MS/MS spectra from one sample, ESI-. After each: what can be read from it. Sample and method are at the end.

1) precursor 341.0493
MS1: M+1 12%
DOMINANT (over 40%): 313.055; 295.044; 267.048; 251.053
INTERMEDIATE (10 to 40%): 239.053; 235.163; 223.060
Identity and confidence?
Precursor loses CO to 313.055, CH2O2 to 295.044, C2H2O3 to 267.048. No confident formula. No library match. Observed at 2073 s. Collision energy 30.

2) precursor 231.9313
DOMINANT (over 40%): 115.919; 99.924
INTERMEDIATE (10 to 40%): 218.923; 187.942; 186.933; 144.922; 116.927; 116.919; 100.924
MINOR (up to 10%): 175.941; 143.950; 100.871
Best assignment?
Reads as inorganic or metal-containing ion. (p = 0.80). Observed at 2078 s. Collision energy 30.

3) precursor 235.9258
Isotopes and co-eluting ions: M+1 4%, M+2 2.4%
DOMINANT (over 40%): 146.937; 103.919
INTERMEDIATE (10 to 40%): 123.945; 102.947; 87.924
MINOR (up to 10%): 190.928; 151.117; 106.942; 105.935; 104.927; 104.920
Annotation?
Reads as inorganic or metal-containing ion. (p = 0.80). Observed at 2090 s. Collision energy 30.

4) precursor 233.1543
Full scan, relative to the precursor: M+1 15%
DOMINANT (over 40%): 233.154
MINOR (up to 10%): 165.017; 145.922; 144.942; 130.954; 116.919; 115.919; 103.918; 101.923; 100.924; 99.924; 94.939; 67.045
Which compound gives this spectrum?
Reads as inorganic or metal-containing ion. (p = 0.80). Observed at 2092 s. Collision energy 30.

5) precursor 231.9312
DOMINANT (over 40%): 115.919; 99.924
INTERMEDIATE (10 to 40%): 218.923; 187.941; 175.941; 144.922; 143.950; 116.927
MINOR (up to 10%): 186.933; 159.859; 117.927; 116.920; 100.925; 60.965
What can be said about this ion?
Reads as inorganic or metal-containing ion. (p = 0.80). Observed at 2096 s. Collision energy 30.

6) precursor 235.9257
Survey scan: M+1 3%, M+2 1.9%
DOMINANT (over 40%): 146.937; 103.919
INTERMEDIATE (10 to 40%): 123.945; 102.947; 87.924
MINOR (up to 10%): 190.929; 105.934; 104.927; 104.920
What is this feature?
Reads as inorganic or metal-containing ion. (p = 0.80). Observed at 2105 s. Collision energy 30.

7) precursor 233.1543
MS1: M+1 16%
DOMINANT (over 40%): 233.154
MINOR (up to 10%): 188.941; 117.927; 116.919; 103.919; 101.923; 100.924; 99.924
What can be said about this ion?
Reads as inorganic or metal-containing ion. (p = 0.80). Observed at 2109 s. Collision energy 30.

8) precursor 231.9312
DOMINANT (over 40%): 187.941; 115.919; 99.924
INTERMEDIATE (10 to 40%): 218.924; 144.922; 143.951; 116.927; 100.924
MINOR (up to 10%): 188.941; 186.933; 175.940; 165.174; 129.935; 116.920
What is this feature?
Reads as inorganic or metal-containing ion. (p = 0.80). Observed at 2111 s. Collision energy 30.

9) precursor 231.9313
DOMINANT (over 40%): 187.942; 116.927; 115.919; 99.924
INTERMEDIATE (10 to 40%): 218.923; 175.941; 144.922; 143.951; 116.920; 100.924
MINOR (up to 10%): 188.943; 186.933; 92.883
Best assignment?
Reads as inorganic or metal-containing ion. (p = 0.80). Observed at 2127 s. Collision energy 30.

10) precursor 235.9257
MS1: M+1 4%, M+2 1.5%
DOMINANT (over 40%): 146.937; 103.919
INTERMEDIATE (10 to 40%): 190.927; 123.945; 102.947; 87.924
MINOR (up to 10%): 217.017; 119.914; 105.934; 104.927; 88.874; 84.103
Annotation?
Reads as inorganic or metal-containing ion. (p = 0.80). Observed at 2137 s. Collision energy 30.

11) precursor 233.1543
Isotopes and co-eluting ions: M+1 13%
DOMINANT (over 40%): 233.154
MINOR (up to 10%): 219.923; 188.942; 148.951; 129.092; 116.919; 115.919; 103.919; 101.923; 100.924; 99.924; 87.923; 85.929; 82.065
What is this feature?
Reads as inorganic or metal-containing ion. (p = 0.80). Observed at 2143 s. Collision energy 30.

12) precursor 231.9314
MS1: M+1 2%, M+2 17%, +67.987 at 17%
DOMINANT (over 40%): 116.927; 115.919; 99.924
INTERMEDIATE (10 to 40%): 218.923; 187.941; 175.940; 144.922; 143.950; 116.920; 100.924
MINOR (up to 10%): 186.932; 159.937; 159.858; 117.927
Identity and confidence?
Reads as inorganic or metal-containing ion. (p = 0.80). Observed at 2145 s. Collision energy 30.

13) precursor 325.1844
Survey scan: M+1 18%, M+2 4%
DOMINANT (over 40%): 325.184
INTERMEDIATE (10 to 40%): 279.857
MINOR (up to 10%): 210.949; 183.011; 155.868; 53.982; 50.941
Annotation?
Likely formula C18H30O3S ([M-H]-, ion C18H29O3S-). Observed at 2145 s. Collision energy 30.

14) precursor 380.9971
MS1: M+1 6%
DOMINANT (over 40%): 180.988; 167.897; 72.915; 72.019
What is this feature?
Reads as inorganic or metal-containing ion. (p = 0.65). Observed at 2149 s. Collision energy 30.

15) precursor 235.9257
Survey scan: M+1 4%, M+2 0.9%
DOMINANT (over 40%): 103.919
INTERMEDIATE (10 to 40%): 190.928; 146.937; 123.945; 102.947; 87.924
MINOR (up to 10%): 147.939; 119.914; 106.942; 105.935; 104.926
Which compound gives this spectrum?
Reads as inorganic or metal-containing ion. (p = 0.80). Observed at 2153 s. Collision energy 30.

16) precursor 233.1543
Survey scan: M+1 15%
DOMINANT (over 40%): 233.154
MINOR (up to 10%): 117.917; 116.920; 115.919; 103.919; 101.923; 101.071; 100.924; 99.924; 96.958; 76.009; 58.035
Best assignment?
Reads as inorganic or metal-containing ion. (p = 0.80). Observed at 2160 s. Collision energy 30.

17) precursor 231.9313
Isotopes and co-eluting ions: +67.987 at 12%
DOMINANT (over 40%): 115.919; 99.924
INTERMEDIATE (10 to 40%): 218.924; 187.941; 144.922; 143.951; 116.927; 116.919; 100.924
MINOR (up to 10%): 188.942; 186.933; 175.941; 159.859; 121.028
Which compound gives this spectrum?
Reads as inorganic or metal-containing ion. (p = 0.80). Observed at 2179 s. Collision energy 30.

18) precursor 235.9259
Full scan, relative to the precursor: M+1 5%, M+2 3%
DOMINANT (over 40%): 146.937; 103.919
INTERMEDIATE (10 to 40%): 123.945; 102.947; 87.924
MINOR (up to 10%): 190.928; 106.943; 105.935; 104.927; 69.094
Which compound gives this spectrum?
Reads as inorganic or metal-containing ion. (p = 0.80). Observed at 2187 s. Collision energy 30.

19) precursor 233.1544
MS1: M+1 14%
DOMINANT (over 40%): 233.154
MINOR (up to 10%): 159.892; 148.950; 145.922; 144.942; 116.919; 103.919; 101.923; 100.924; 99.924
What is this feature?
Reads as inorganic or metal-containing ion. (p = 0.80). Observed at 2195 s. Collision energy 30.

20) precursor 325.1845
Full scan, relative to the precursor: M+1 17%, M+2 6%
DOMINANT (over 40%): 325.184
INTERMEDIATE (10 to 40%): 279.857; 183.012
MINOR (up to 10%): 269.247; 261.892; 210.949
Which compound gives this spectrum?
Best ion formula, uncertain: C18H29O3S-. This spectrum alone may not be enough to confirm it. Observed at 2197 s. Collision energy 30.

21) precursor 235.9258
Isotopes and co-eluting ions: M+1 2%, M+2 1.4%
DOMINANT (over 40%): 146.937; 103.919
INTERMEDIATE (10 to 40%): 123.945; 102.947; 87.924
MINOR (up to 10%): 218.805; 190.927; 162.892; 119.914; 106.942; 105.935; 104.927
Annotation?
Reads as inorganic or metal-containing ion. (p = 0.80). Observed at 2204 s. Collision energy 30.

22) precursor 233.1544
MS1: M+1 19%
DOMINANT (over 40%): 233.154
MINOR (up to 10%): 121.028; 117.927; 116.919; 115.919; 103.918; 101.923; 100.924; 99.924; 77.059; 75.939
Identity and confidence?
Reads as inorganic or metal-containing ion. (p = 0.80). Observed at 2212 s. Collision energy 30.

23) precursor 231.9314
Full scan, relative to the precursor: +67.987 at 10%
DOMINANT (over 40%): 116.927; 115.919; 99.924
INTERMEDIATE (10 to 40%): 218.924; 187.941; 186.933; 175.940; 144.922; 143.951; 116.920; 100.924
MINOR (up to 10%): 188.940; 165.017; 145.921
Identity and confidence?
Reads as inorganic or metal-containing ion. (p = 0.80). Observed at 2214 s. Collision energy 30.

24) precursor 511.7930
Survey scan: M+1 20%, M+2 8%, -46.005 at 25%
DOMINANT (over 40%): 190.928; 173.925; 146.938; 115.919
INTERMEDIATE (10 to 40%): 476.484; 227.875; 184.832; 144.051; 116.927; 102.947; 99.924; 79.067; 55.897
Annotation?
Reads as inorganic or metal-containing ion. (p = 0.80). Observed at 2218 s. Collision energy 30.

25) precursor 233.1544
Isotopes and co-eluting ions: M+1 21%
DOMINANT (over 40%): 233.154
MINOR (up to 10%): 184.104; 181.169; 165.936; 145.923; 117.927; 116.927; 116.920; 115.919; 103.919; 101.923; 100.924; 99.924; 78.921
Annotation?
Reads as inorganic or metal-containing ion. (p = 0.80). Observed at 2228 s. Collision energy 30.

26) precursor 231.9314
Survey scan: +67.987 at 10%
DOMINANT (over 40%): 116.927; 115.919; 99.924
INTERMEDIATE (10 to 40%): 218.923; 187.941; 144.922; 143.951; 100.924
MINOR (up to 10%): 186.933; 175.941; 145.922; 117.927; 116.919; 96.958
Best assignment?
Reads as inorganic or metal-containing ion. (p = 0.80). Observed at 2230 s. Collision energy 30.

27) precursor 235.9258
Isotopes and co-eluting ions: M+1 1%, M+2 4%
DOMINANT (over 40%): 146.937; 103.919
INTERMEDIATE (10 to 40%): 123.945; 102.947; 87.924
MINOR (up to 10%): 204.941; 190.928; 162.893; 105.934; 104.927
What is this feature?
Reads as inorganic or metal-containing ion. (p = 0.80). Observed at 2238 s. Collision energy 30.

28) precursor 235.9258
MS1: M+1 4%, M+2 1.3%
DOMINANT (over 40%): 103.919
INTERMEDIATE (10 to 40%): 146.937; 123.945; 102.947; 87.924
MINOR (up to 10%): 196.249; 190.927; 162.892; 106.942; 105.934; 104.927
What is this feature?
Reads as inorganic or metal-containing ion. (p = 0.80). Observed at 2255 s. Collision energy 30.

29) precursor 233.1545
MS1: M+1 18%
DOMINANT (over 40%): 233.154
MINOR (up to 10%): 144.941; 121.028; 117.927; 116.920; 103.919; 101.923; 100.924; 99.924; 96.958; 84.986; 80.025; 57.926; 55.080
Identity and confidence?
Reads as inorganic or metal-containing ion. (p = 0.80). Observed at 2260 s. Collision energy 30.

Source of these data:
Organism listed for the study: Reticulitermes speratus
Instrument: Q Exactive
Sample metadata: isolate: KF_MT552; organism: Reticulitermes speratus; tissue: King food
Repository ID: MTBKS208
